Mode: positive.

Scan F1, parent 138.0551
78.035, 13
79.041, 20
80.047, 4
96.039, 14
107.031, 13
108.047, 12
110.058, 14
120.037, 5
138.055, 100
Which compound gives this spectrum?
Composition C7H8NO2+; not identified further. It comes off at 2.5 min.

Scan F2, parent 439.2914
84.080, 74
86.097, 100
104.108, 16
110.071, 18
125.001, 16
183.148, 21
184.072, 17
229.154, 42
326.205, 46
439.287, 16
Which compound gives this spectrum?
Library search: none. Ranked ion formulas (unconfirmed): C22H39N4O5+ (score 0.09, explains 85%). Fragments with one fitting formula: 104.108 C5H14NO+, 86.097 C5H12N+, 84.080 C5H10N+. It comes off at 2.5 min.

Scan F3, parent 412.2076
84.081, 57 = C5H10N+
86.097, 100 = C5H12N+
98.985, 15 = H4O4P+
104.107, 48 = C5H14NO+
110.068, 28
124.999, 44 = C2H6O4P+
129.101, 33
141.100, 25
184.073, 100 = C5H15NO4P+
412.213, 14 = precursor
Which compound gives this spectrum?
Likely formula C17H34NO8P ([M+H]+, ion C17H35NO8P+). This scan alone may not settle the call. It comes off at 2.5 min.

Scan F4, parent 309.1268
87.026, 17 = C4H7S+
91.054, 96 = C7H7+ benzyl/tropylium
94.064, 7 = C6H8N+
95.074, 6
100.041, 17 = C4H6NO2+
113.030, 9
128.052, 100 = C6H10NS+ (C9H11NO3 lost)
146.062, 7 = C6H12NOS+ (C9H9NO2 lost)
174.059, 23 = C7H12NO2S+ (C8H9NO lost)
309.128, 15 = precursor
What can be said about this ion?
[M+H]+ of C15H20N2O3S, probably benzylpenilloic acid, CC1(C)SC(CNC(=O)Cc2ccccc2)NC1C(=O)O. It comes off at 2.5 min.
Chance of each structure for C15H20N2O3S [M+H]+: benzylpenilloic acid, CC1(C)SC(CNC(=O)Cc2ccccc2)NC1C(=O)O 76%; other 24%

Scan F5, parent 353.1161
87.026, 22 = C4H7S+
91.053, 75 = C7H7+
100.039, 12 = C4H6NO2+
114.036, 41 = C5H8NS+
128.053, 100 = C6H10NS+
136.076, 13 = C8H10NO+
160.043, 41 = C6H10NO2S+ (C10H11NO3 lost)
174.058, 42 = C7H12NO2S+ (C9H9NO3 lost)
263.121, 16 = C14H19N2OS+ (C2H2O4 lost)
309.127, 25 = C15H21N2O3S+ (CO2 lost)
What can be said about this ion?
Tentatively Benzylpenicilloic acid, CC1(C)SC(C(NC(=O)Cc2ccccc2)C(=O)O)NC1C(=O)O (C16H20N2O5S, [M+H]+). It comes off at 2.5 min.
Chance of each structure for C16H20N2O5S [M+H]+: Benzylpenicilloic acid, CC1(C)SC(C(NC(=O)Cc2ccccc2)C(=O)O)NC1C(=O)O 67%; CC1(C)C(C(=O)O)N2C(=O)C(NC(=O)Cc3ccccc3)C2[SH]1O 7%; other 26%

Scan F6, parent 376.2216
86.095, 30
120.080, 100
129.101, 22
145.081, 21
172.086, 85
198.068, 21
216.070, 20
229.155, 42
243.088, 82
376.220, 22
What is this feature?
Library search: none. No confident formula. It comes off at 2.5 min.

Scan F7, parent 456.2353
84.045, 24 = C4H6NO+
84.081, 59 = C5H10N+
86.097, 100 = C5H12N+
98.985, 25 = H4O4P+
120.082, 28
125.000, 75 = C2H6O4P+
129.102, 50
136.077, 25 = C8H10NO+
184.073, 99 = C5H15NO4P+
456.234, 30 = precursor
Which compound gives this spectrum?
Ion formula probably C19H39NO9P+. It comes off at 2.6 min.
Chance of each structure for C19H38NO9P [M+H]+: CCCCCC(=O)OC(COC(=O)CCCCO)COP(=O)([O-])OCC[N+](C)(C)C (in silico) 13%; other 87%

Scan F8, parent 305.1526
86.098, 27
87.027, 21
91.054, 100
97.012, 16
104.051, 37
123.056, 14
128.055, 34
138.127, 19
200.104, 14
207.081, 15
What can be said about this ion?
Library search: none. No confident formula. Fragments with one fitting formula: 91.054 C7H7+, 86.098 C5H12N+. It comes off at 2.6 min.

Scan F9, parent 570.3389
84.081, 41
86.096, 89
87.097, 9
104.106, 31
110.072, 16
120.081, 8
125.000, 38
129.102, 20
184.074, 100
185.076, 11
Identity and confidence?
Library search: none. No confident formula. Fragments with one fitting formula: 120.081 C8H10N+, 104.106 C5H14NO+, 86.096 C5H12N+, 84.081 C5H10N+. It comes off at 2.6 min.

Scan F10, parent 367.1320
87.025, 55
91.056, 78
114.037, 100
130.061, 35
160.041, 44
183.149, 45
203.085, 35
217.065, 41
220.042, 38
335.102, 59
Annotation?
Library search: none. No confident formula. It comes off at 2.7 min.

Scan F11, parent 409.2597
79.055, 100 = C6H7+
93.068, 63 = C7H9+
103.053, 44 = C8H7+
105.069, 50 = C8H9+
117.069, 90 = C9H9+
131.085, 91 = C10H11+
143.087, 38 = C11H11+
145.098, 41
159.081, 53 = C11H11O+
171.117, 41 = C13H15+
Annotation?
Ion formula probably C23H37O6+. It comes off at 2.8 min.

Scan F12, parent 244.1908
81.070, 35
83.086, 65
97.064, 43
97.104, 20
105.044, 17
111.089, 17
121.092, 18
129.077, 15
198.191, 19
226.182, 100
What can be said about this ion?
Likely formula C13H25NO3 ([M+H]+, ion C13H26NO3+). It comes off at 2.8 min.

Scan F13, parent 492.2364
84.045, 50 = C4H6NO+
85.010, 48 = C4H5S+
104.999, 100
113.005, 42 = C5H5OS+
116.017, 35 = C4H6NOS+
129.103, 31 = C6H13N2O+
130.031, 52 = C5H8NOS+
148.042, 91 = C5H10NO2S+
363.197, 33 = C16H31N2O5S+ (C5H7NO3 lost)
492.239, 44 = precursor
Identity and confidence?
Likely formula C21H37N3O8S ([M+H]+, ion C21H38N3O8S+). It comes off at 2.8 min.
Chance of each structure for C21H37N3O8S [M+H]+: CCCCCCCCOC(=O)CCSCC(NC(=O)CCC(N)C(=O)O)C(=O)NCC(=O)O (in silico) 14%; CCCCC(CC)COC(=O)CCSCC(NC(=O)CCC(N)C(=O)O)C(=O)NCC(=O)O (in silico) 3%; other 83%

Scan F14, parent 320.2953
91.055, 100 = C7H7+
93.070, 12 = C7H9+
105.068, 16
128.062, 11
129.068, 23 = C10H9+ (C11H29NO lost)
131.086, 26 = C10H11+ (C11H27NO lost)
143.084, 25 = C11H11+ (C10H27NO lost)
228.237, 12
275.197, 10
320.298, 11 = precursor
Identity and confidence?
Composition C21H38NO+; not identified further. This scan alone may not settle the call. It comes off at 2.8 min.
Chance of each structure for C21H38NO [M]+: benzyl-(2-hydroxydodecyl)-dimethylazanium, CCCCCCCCCCC(O)C[N+](C)(C)Cc1ccccc1 16%; benzyl-(12-hydroxydodecyl)-dimethylazanium, C[N+](C)(CCCCCCCCCCCCO)Cc1ccccc1 10%; benzyl-(11-hydroxydodecyl)-dimethylazanium, CC(O)CCCCCCCCCC[N+](C)(C)Cc1ccccc1 4%; other 70%

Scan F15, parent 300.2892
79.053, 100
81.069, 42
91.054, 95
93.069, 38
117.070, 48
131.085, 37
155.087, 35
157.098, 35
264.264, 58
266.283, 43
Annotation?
Ion formula probably C18H38NO2+. Some main peaks are unassigned, so the spectrum may be mixed. It comes off at 2.8 min.

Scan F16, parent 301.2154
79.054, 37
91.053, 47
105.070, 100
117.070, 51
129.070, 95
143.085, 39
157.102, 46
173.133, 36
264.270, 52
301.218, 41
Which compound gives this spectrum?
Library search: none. No confident formula. Fragments with one fitting formula: 173.133 C13H17+, 157.102 C12H13+, 129.070 C10H9+, 117.070 C9H9+, 105.070 C8H9+. It comes off at 2.9 min.

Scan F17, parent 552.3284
84.080, 13 = C5H10N+
86.097, 53 = C5H12N+
98.985, 9 = H4O4P+
104.107, 46 = C5H14NO+
110.072, 6
125.000, 47 = C2H6O4P+
131.085, 5 = C10H11+
184.072, 100 = C5H15NO4P+
185.078, 12
552.327, 7 = precursor
What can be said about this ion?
A weak lead: PC 18:1;O, C26H50NO9P, [M+H]+. It comes off at 2.9 min.

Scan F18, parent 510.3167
86.096, 55 = C5H12N+
87.098, 4
93.070, 4
98.985, 10 = H4O4P+
104.107, 35 = C5H14NO+
125.000, 57 = C2H6O4P+
184.074, 100 = C5H15NO4P+
490.292, 5
492.305, 3
510.320, 8 = precursor
Annotation?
A weak lead: LPC 16:1;O, C24H48NO8P, [M+H]+. It comes off at 2.9 min.

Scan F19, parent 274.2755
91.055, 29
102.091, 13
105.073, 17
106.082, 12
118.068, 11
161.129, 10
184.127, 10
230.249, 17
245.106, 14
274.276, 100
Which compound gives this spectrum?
Composition C16H36NO2+; not identified further. This scan alone may not settle the call. It comes off at 2.9 min.

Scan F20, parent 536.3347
79.055, 3
81.070, 3
86.097, 56 = C5H12N+
98.985, 7 = H4O4P+
104.107, 30 = C5H14NO+
125.000, 47 = C2H6O4P+
184.074, 100 = C5H15NO4P+
185.077, 5
518.326, 8 = C26H49NO7P+ (H2O lost)
519.330, 2
Which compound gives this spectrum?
Likely formula C26H50NO8P ([M+H]+, ion C26H51NO8P+). Class: Glycerophospholipids. It comes off at 3.0 min.

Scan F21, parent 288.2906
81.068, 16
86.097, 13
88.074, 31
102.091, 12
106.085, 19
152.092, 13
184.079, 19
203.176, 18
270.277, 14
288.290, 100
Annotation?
Ion formula probably C17H38NO2+. It comes off at 3.0 min.

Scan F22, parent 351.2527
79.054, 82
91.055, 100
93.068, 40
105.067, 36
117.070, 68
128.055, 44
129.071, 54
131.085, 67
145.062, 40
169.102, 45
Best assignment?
Composition C21H35O4+; not identified further. Some main peaks are unassigned, so the spectrum may be mixed. It comes off at 3.1 min.

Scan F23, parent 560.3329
86.096, 48 = C5H12N+
91.055, 3
98.985, 9 = H4O4P+
104.107, 34 = C5H14NO+
125.000, 49 = C2H6O4P+
166.063, 3
184.073, 100 = C5H15NO4P+
185.076, 5
542.323, 10 = C28H49NO7P+ (H2O lost)
560.331, 4 = precursor
Which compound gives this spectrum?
Likely formula C28H50NO8P ([M+H]+, ion C28H51NO8P+). It comes off at 3.2 min.

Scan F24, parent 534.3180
79.054, 4 = C6H7+
81.070, 6 = C6H9+
86.097, 56 = C5H12N+
93.071, 4
98.985, 8 = H4O4P+
104.107, 31 = C5H14NO+
125.000, 52 = C2H6O4P+
184.073, 100 = C5H15NO4P+
185.074, 6
534.318, 13 = precursor
Annotation?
A weak lead: PC 18:2, C26H48NO8P, [M+H]+. It comes off at 3.2 min.

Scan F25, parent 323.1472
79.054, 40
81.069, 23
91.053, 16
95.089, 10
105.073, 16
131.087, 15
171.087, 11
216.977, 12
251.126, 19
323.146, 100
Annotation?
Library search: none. No confident formula. Fragments with one fitting formula: 171.087 C6H11N4O2+, 131.087 C10H11+, 79.054 C6H7+. It comes off at 3.2 min.

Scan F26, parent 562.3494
86.096, 52 = C5H12N+
87.100, 3
91.055, 3
98.984, 6 = H4O4P+
104.107, 31 = C5H14NO+
125.000, 46 = C2H6O4P+
184.073, 100 = C5H15NO4P+
185.076, 5
258.113, 3
562.352, 4 = precursor
Which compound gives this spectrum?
Likely the lipid PC 20:2 (C28H52NO8P, [M+H]+). It comes off at 3.2 min.

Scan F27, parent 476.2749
79.054, 49 = C6H7+
81.069, 44 = C6H9+
86.097, 69 = C5H12N+
93.070, 49 = C7H9+
95.085, 28 = C7H11+
124.999, 36 = C2H6O4P+
184.074, 59 = C5H15NO4P+
335.259, 100 = C21H35O3+ (C2H8NO4P lost)
336.259, 29
476.277, 41 = precursor
Annotation?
Ion formula probably C23H43NO7P+. This scan alone may not settle the call. It comes off at 3.3 min.

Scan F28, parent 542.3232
86.096, 61 = C5H12N+
98.984, 7 = H4O4P+
104.107, 44 = C5H14NO+
125.000, 54 = C2H6O4P+
146.981, 4
184.074, 100 = C5H15NO4P+
185.077, 5
481.233, 16
482.234, 4
542.324, 9 = precursor
What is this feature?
Likely the lipid LPC 20:5 (C28H48NO7P, [M+H]+). It comes off at 3.3 min.

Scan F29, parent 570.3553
81.070, 8 = C6H9+
86.096, 69 = C5H12N+
91.054, 6 = C7H7+
98.984, 7 = H4O4P+
104.107, 71 = C5H14NO+
125.000, 57 = C2H6O4P+
184.074, 100
509.266, 26
568.341, 8
570.355, 8 = precursor
Identity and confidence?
Composition C30H53NO7P+; not identified further. Class: Glycerophospholipids. It comes off at 3.5 min.

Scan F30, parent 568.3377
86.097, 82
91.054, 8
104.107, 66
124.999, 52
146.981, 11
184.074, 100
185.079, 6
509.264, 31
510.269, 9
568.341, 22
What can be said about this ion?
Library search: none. No confident formula. Neutral losses: C3H9N to 509.264. Fragments with one fitting formula: 104.107 C5H14NO+, 91.054 C7H7+, 86.097 C5H12N+. It comes off at 3.5 min.

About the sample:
Source: Mus musculus
Mass spectrometer: maXis
Study design: Mice were infected with Trypanosoma cruzi strains and hearts were sampled during acute and chronic infection alongside uninfected age-matched controls. Hearts were divided into sections from base to apex and extracted with aqueous and organic solvents to map metabolite changes in Chagas disease.
Data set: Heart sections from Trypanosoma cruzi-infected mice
Tags: Trypanosoma cruzi, Chagas disease, heart sections, cell culture, parasite, acute
MassIVE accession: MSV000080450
